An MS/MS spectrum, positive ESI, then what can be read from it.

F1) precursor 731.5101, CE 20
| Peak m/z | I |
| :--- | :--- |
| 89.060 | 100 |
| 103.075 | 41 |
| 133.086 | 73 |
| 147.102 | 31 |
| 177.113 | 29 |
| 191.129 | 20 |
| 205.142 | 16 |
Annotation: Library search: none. Candidate ion formulas, none certain: C43H71O9+ (score 0.18, explains 100%). Fragments with one fitting formula: 89.060 C4H9O2+. Commonly read as 89.060 (polyethylene glycol unit), though other structures fit. The spectrum may be mixed. Observed at 233 s.

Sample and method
Source: Homo sapiens
Acquired on: Bruker Impact II QqTOF
Material: serum
Clinical group: compensated NAFLD-related cirrhosis
Method: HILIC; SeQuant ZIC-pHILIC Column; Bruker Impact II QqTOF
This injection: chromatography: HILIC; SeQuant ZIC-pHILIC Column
Title: Cirrhosis-related metabolomics study
